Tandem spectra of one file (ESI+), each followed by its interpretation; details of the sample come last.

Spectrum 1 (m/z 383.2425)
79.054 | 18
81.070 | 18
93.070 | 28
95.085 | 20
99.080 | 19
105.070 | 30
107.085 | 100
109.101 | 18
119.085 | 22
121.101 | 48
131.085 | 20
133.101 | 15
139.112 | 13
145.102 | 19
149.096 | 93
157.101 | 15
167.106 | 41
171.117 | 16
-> Low-mass fragments fit 171.117 C13H15+, 157.101 C12H13+, 149.096 C10H13O+, 139.112 C9H15O+, 131.085 C10H11+, 121.101 C9H13+, 119.085 C9H11+, 109.101 C8H13+, 107.085 C8H11+, 105.070 C8H9+, 99.080 C6H11O+, 95.085 C7H11+, 93.070 C7H9+, 81.070 C6H9+, 79.054 C6H7+. No formula scored well. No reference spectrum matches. Observed at 602 s.

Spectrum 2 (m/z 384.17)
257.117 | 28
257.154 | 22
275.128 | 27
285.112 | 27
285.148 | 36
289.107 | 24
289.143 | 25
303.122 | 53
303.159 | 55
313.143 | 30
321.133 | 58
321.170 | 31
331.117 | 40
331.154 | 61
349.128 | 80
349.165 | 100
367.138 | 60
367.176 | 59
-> Reads as metal adduct ion. Confidence 0.78. Observed at 319 s.

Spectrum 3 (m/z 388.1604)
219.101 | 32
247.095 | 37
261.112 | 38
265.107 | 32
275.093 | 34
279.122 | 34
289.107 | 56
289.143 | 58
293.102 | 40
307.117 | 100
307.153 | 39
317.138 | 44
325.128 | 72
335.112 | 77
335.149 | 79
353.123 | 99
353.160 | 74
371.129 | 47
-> No formula scored well. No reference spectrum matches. Observed at 271 s.

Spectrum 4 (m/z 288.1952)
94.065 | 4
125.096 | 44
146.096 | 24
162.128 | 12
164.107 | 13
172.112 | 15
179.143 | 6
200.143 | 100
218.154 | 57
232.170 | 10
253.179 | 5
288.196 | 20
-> Low-mass fragments fit 172.112 C12H14N+, 164.107 C10H14NO+, 162.128 C11H16N+, 146.096 C10H12N+, 125.096 C8H13O+. No formula scored well. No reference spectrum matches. Observed at 582 s.

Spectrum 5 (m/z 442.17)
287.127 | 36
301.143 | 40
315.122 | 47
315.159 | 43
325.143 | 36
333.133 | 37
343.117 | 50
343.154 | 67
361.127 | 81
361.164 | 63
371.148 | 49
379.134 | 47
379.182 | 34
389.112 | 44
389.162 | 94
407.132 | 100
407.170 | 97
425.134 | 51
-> No formula scored well. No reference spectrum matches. Observed at 292 s.

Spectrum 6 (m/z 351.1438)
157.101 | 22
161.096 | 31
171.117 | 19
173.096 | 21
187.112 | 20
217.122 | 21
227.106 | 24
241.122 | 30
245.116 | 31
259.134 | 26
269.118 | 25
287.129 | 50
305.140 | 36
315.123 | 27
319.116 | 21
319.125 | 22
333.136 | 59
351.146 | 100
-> Low-mass fragments fit 171.117 C13H15+, 157.101 C12H13+. No formula scored well. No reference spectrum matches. Observed at 284 s.

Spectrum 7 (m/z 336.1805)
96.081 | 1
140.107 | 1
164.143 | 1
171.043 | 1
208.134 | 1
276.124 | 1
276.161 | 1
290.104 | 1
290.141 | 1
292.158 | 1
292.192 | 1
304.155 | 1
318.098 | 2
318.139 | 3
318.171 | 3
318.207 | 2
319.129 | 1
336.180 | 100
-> Low-mass fragments fit 164.143 C11H18N+, 140.107 C8H14NO+, 96.081 C6H10N+. No formula scored well. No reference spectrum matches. Observed at 39 s.

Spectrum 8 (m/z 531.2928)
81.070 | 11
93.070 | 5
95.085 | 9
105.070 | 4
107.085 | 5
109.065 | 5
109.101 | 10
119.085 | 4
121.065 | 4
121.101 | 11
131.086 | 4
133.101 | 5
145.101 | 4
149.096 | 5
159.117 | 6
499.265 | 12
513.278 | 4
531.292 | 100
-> Low-mass fragments fit 159.117 C12H15+, 149.096 C10H13O+, 131.086 C10H11+, 121.101 C9H13+, 121.065 C8H9O+, 119.085 C9H11+, 109.101 C8H13+, 109.065 C7H9O+, 107.085 C8H11+, 105.070 C8H9+, 95.085 C7H11+, 93.070 C7H9+, 81.070 C6H9+. No formula scored well. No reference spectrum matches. Observed at 620 s.

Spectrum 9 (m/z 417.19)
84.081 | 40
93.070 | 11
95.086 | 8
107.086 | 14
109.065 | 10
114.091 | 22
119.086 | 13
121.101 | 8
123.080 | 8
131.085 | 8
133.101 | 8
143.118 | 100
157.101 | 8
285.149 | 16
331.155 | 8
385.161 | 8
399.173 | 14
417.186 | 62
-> Low-mass fragments fit 157.101 C12H13+, 143.118 C7H15N2O+, 121.101 C9H13+, 119.086 C9H11+, 114.091 C6H12NO+, 109.065 C7H9O+, 107.086 C8H11+, 95.086 C7H11+, 93.070 C7H9+, 84.081 C5H10N+. Possible markers: 84.081 (lysine or pipecolate immonium). No formula scored well. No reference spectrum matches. Observed at 478 s.

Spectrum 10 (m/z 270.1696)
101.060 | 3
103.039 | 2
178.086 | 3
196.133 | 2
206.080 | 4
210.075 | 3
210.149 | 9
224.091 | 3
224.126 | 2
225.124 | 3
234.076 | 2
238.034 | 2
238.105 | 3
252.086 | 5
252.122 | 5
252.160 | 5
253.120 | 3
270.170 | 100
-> Low-mass fragments fit 103.039 C4H7O3+, 101.060 C5H9O2+. No formula scored well. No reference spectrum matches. Observed at 150 s.

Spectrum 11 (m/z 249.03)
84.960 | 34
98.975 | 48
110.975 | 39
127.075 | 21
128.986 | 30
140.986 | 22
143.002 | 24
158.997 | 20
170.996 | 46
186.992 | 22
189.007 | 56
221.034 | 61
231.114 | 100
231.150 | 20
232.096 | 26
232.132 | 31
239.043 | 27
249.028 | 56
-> No formula scored well. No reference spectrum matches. Observed at 52 s.

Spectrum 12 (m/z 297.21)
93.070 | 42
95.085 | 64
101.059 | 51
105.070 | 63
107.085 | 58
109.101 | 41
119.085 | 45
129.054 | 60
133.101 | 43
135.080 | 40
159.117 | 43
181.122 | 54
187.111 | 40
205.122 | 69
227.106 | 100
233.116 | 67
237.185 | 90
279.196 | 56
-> Low-mass fragments fit 119.085 C9H11+, 109.101 C8H13+, 107.085 C8H11+, 105.070 C8H9+, 95.085 C7H11+, 93.070 C7H9+. No formula scored well. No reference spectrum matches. Observed at 585 s.

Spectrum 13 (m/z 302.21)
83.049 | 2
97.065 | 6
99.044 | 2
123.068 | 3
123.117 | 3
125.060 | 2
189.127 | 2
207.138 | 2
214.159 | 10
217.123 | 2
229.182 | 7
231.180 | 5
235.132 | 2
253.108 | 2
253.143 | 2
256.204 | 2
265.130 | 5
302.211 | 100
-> Low-mass fragments fit 125.060 C7H9O2+, 123.117 C9H15+, 99.044 C5H7O2+, 97.065 C6H9O+, 83.049 C5H7O+. No formula scored well. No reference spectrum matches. Observed at 443 s.

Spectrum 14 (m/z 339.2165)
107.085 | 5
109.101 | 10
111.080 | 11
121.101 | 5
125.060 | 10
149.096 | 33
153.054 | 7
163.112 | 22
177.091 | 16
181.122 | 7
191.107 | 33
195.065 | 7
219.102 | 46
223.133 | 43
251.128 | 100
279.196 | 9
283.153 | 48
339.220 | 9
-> Low-mass fragments fit 163.112 C11H15O+, 153.054 C8H9O3+, 149.096 C10H13O+, 125.060 C7H9O2+, 121.101 C9H13+, 111.080 C7H11O+, 109.101 C8H13+, 107.085 C8H11+. No formula scored well. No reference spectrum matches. Observed at 635 s.

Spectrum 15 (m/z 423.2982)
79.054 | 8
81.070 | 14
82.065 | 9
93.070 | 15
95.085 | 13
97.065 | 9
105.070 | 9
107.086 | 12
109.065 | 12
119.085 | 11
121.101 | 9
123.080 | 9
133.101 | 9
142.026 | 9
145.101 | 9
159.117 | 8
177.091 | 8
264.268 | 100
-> Low-mass fragments fit 159.117 C12H15+, 123.080 C8H11O+, 121.101 C9H13+, 119.085 C9H11+, 109.065 C7H9O+, 107.086 C8H11+, 105.070 C8H9+, 97.065 C6H9O+, 95.085 C7H11+, 93.070 C7H9+, 82.065 C5H8N+, 81.070 C6H9+, 79.054 C6H7+. No formula scored well. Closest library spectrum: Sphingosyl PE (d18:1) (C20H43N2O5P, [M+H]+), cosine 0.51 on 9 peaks; too weak to name it. Observed at 546 s.

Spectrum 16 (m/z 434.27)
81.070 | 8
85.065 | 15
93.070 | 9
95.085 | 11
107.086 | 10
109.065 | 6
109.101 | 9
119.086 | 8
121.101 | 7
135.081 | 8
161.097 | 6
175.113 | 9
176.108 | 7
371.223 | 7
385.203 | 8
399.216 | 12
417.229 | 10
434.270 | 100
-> Low-mass fragments fit 135.081 C9H11O+, 121.101 C9H13+, 119.086 C9H11+, 109.101 C8H13+, 109.065 C7H9O+, 107.086 C8H11+, 95.085 C7H11+, 93.070 C7H9+, 85.065 C5H9O+, 81.070 C6H9+. No formula scored well. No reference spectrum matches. Observed at 558 s.

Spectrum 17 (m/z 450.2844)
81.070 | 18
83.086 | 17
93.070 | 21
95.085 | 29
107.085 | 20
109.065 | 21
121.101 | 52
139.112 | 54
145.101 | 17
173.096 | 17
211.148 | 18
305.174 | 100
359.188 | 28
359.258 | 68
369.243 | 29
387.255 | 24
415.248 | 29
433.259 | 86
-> Low-mass fragments fit 139.112 C9H15O+, 121.101 C9H13+, 109.065 C7H9O+, 107.085 C8H11+, 95.085 C7H11+, 93.070 C7H9+, 83.086 C6H11+, 81.070 C6H9+. No formula scored well. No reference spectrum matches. Observed at 607 s.

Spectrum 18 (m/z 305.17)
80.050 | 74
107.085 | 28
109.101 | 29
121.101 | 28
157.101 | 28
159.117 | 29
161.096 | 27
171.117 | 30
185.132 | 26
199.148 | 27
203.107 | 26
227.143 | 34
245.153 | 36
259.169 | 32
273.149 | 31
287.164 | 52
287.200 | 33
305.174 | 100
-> Low-mass fragments fit 171.117 C13H15+, 159.117 C12H15+, 157.101 C12H13+, 109.101 C8H13+, 107.085 C8H11+, 80.050 C5H6N+. No formula scored well. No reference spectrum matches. Observed at 573 s.

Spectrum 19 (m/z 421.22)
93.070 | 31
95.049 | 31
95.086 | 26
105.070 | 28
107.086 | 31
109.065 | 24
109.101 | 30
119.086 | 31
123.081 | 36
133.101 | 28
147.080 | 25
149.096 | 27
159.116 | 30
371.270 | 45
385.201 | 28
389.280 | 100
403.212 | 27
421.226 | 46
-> Low-mass fragments fit 159.116 C12H15+, 149.096 C10H13O+, 123.081 C8H11O+, 119.086 C9H11+, 109.101 C8H13+, 109.065 C7H9O+, 107.086 C8H11+, 105.070 C8H9+, 95.086 C7H11+, 95.049 C6H7O+, 93.070 C7H9+. No formula scored well. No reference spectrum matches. Observed at 462 s.

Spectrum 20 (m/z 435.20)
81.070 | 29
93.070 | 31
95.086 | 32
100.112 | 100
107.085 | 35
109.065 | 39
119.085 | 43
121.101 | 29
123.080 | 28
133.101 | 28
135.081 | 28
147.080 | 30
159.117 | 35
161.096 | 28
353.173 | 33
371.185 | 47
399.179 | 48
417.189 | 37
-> Low-mass fragments fit 159.117 C12H15+, 135.081 C9H11O+, 123.080 C8H11O+, 121.101 C9H13+, 119.085 C9H11+, 109.065 C7H9O+, 107.085 C8H11+, 100.112 C6H14N+, 95.086 C7H11+, 93.070 C7H9+, 81.070 C6H9+. No formula scored well. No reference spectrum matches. Observed at 401 s.

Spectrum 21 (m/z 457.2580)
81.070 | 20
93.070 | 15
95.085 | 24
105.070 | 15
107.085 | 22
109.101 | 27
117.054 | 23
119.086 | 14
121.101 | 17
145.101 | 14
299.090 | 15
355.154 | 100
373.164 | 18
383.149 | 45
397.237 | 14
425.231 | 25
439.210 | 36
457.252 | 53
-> Low-mass fragments fit 121.101 C9H13+, 119.086 C9H11+, 117.054 C5H9O3+, 109.101 C8H13+, 107.085 C8H11+, 105.070 C8H9+, 95.085 C7H11+, 93.070 C7H9+, 81.070 C6H9+. No formula scored well. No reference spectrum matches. Observed at 626 s.
